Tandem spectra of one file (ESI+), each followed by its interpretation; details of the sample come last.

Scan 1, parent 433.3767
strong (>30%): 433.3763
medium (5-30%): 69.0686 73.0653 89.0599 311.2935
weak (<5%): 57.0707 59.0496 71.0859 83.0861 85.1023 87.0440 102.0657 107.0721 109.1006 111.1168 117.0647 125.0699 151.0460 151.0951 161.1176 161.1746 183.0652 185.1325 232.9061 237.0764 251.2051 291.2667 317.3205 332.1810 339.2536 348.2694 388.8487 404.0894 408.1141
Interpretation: Small ions: 161.1746 C7H21N4+, 117.0647 C4H9N2O2+, 111.1168 C8H15+, 109.1006 C8H13+, 102.0657 C3H8N3O+, 89.0599 C4H9O2+, 87.0440 C4H7O2+, 83.0861 C6H11+, 73.0653 C4H9O+, 71.0859 C5H11+, 59.0496 C3H7O+. RT = 511 s

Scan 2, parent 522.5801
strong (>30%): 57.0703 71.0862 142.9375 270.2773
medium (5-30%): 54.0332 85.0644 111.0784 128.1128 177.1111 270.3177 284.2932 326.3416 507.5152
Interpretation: Small ions: 57.0703 C4H9+, 54.0332 C3H4N+. RT = 673 s

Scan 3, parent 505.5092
strong (>30%): 266.2837 [C18H36N+] 505.5063 [C33H65N2O+ precursor]
medium (5-30%): 55.0545 [C4H7+] 69.0702 [C5H9+] 81.0698 [C6H9+] 97.1008 [C7H13+] 109.1009 [C8H13+] 123.1163 [C9H15+] 214.2522 [C14H32N+] 267.2876
weak (<5%): 56.0488 57.0710 67.0549 [C5H7+] 68.0572 79.8721 83.0855 84.0895 85.1033 95.0839 96.0893 111.1149 112.1185 134.0879 135.1159 137.1301 193.1930 268.2913 273.0518
Interpretation: Best ion formula, uncertain: C33H65N2O+. RT = 738 s.
Ranked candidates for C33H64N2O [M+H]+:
  CCCCCC=CCC=CCCCCCCCCNC(=O)NCCCCCCCCCCCCCC (in silico), p=0.18
  not listed, p=0.82

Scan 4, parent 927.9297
strong (>30%): 453.4778 [C29H61N2O+] 475.4598 476.4628 479.4933 [C31H63N2O+]
medium (5-30%): 477.4650
weak (<5%): 268.3001 478.4656
Interpretation: Best ion formula, uncertain: C58H120N4NaO2+. Another ion of the same compound would help confirm this. RT = 697 s

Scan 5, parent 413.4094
strong (>30%): 119.0851 [C9H11+] 184.2054 [C12H26N+] 202.2153 [C12H28NO+] 395.3991 [C25H51N2O+]
medium (5-30%): 59.0592 [C2H7N2+] 69.0694 [C5H9+] 87.0439 [C4H7O2+] 97.0999 [C7H13+] 111.1153 120.0886 185.2110 189.1628 [C14H21+] 203.2218 245.2258 261.1446 396.4029 397.4071
weak (<5%): 58.0737 98.1038 133.0653 133.0873 135.0791 156.1744 175.0265 184.1749 186.2226 241.1568 271.2025 289.2130 290.2179 300.2361 305.2296 345.1766 367.3356 395.3297 413.4069 [C25H53N2O2+ precursor]
Interpretation: Likely formula C25H52N2O2 ([M+H]+, ion C25H53N2O2+). RT = 500 s

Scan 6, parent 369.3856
strong (>30%): 369.3826 [C23H49N2O+ precursor]
medium (5-30%): 57.0700 [C4H9+] 85.1016 [C6H13+] 130.1582 [C8H20N+] 158.1900 [C10H24N+] 186.2217 [C12H28N+]
weak (<5%): 58.0278 [C2H4NO+] 69.0697 [C5H9+] 72.0890 73.0470 74.0961 [C4H12N+] 81.0709 86.1045 89.0596 95.0855 [C7H11+] 111.1158 [C8H15+] 125.1331 132.1640 134.0885 135.1172 [C10H15+] 149.1307 156.1407 158.1543 [C9H20NO+] 159.1925 199.1121 201.1959 [C11H25N2O+] 205.1579 214.2549 215.2204 233.1143 254.1037 259.0360 267.0026 270.3089 351.1916 356.0729
Interpretation: Best ion formula, uncertain: C23H49N2O+. RT = 550 s

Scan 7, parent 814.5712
strong (>30%): 755.4952 [C43H73NaO7P+] 814.5712 [C46H82NNaO7P+ precursor]
medium (5-30%): 631.5035 675.6259 [C45H82NNaO+•] 756.4939 [C42H72NNaO7P+]
weak (<5%): 83.0834 85.1015 86.0959 [C5H12N+] 87.0932 93.0680 141.1115 146.9783 173.0776 211.1440 309.2357 357.3470 375.1284 401.3025 409.3031 504.2365 533.4354 547.9479 608.4049 632.1315 632.8715 643.5993 652.4537 665.3807 675.6741 677.6274 680.7863 757.0518 757.5003 799.5188 807.9616
Interpretation: Likely formula C46H82NO7P ([M+Na]+, ion C46H82NNaO7P+). Likely class: Glycerophospholipids. RT = 500 s

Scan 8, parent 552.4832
strong (>30%): 57.0703 [C4H9+] 89.0583
medium (5-30%): 58.0641 60.0434 69.0439 69.0695 [C5H9+] 71.0854 [C5H11+] 73.0280 [C3H5O2+] 73.0642 [C4H9O+] 81.0701 [C6H9+] 85.1009 [C6H13+] 91.0670 108.0784 121.0274 [C7H5O2+] 133.1012 [C10H13+] 141.1140 148.1096 161.0421 210.1231 [C12H18O3+•] 273.1984 326.2801 496.4824
weak (<5%): 55.0544 105.0710 109.0993 112.0904 123.0808 149.0966 176.1131 187.0495 314.2821 340.2979 354.3124 355.3197 382.3387 383.3499
Interpretation: Tentatively CCCCCCCCCCCCCCCCCCOCCOCCOCCOCCOCCOCCO or a related isomer (C30H62O7, [M+NH4]+). RT = 552 s.
Ranked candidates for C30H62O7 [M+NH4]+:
  CCCCCCCCCCCCCCCCCCOCCOCCOCCOCCOCCOCCO, p=0.69
  not listed, p=0.31

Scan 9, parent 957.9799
strong (>30%): 479.4931 [C31H63N2O+] 480.4958
medium (5-30%): 186.2218 [C12H28N+] 268.2988 [C18H38N+] 481.4993
weak (<5%): 266.2822 269.3035 453.4765 [C29H61N2O+] 454.4830 505.5089
Interpretation: Likely formula C31H62N2O ([2M+H]+, ion C62H125N4O2+). Another ion of the same compound would help confirm this. RT = 719 s

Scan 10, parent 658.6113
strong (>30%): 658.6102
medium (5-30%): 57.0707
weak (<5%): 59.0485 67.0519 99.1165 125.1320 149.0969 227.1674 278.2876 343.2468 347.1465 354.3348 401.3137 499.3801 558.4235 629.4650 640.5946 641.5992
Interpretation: Small ions: 125.1320 C9H17+, 99.1165 C7H15+, 59.0485 C3H7O+. RT = 651 s

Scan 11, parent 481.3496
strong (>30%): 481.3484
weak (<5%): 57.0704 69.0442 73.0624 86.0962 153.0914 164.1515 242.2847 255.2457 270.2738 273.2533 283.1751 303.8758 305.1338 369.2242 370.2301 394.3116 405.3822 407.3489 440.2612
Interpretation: Losses from the precursor: C2H2O3 to 407.3489. Small ions: 86.0962 C5H12N+, 69.0442 C3H5N2+, 57.0704 C4H9+. RT = 503 s

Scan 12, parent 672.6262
strong (>30%): 672.6269 [C44H82NO3+ precursor]
weak (<5%): 59.0492 [C3H7O+] 233.1729
Interpretation: Best ion formula, uncertain: C44H82NO3+. This scan alone may not settle the call. RT = 833 s

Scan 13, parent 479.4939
strong (>30%): 55.0544 [C4H7+] 57.0700 [C4H9+] 69.0701 [C5H9+] 83.0858 [C6H11+] 97.1007 [C7H13+] 186.2210 [C12H28N+] 268.2990 [C18H38N+]
medium (5-30%): 56.0584 71.0849 [C5H11+] 85.1003 [C6H13+] 86.1029 112.1188 184.2005 229.2234 311.3031 [C19H39N2O+] 479.4960 [C31H63N2O+ precursor]
weak (<5%): 58.0723 84.0895 95.0869 97.8962 123.1160 145.1025 154.1581 [C10H20N+] 187.2216 212.2383
Interpretation: Likely formula C31H62N2O ([M+H]+, ion C31H63N2O+). RT = 736 s.
Ranked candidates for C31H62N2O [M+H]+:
  CCCCCCCCC=CCCCCCCCCNC(=O)NCCCCCCCCCCCC (in silico), p=0.21
  not listed, p=0.79

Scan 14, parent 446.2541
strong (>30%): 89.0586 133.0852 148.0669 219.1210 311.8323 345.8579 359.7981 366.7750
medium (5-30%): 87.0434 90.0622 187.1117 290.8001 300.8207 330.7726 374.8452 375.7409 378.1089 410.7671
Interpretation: Small ions: 89.0586 C4H9O2+, 87.0434 C4H7O2+. RT = 925 s

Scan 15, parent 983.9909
strong (>30%): 268.2991 [C18H38N+] 481.5082 [C31H65N2O+] 507.5244 [C33H67N2O+]
medium (5-30%): 57.0700 [C4H9+] 71.0854 [C5H11+] 83.0849 [C6H11+] 186.2203 [C12H28N+] 214.2518 [C14H32N+] 242.2841 [C16H36N+] 270.3140 [C18H40N+] 503.4905 504.4930
weak (<5%): 69.0692 85.0998 97.1019 505.4969
Interpretation: Best ion formula, uncertain: C62H128N4NaO2+. Another ion of the same compound would help confirm this. RT = 797 s

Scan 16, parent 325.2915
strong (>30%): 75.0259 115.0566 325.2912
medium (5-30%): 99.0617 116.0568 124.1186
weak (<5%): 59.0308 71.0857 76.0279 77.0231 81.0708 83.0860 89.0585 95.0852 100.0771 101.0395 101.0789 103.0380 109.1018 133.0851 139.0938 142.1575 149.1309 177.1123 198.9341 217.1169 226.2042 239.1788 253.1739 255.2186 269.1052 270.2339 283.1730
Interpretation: Small ions: 95.0852 C7H11+, 77.0231 C2H5O3+. RT = 519 s

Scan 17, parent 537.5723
strong (>30%): 57.0699 [C4H9+]
medium (5-30%): 55.0543 [C4H7+] 69.0698 [C5H9+] 71.0861 [C5H11+] 83.0852 [C6H11+] 85.0998
weak (<5%): 58.0643 61.0388 68.0195 70.0641 70.0731 73.0275 86.1041 97.1005 188.1410 356.3169 379.1505 522.2991
Interpretation: Best ion formula, uncertain: C35H73N2O+. This scan alone may not settle the call. RT = 527 s

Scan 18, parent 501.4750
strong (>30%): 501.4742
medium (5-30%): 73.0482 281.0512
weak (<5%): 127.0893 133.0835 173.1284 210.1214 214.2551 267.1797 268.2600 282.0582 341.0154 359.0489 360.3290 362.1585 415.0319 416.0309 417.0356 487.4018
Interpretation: Ion formula C31H62N2NaO+; adduct and structure open. Another ion of the same compound would help confirm this. RT = 707 s

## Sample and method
Organism or sample type: Tunicata
Acquired on: 6545 Q-TOF LC/MS
Preparation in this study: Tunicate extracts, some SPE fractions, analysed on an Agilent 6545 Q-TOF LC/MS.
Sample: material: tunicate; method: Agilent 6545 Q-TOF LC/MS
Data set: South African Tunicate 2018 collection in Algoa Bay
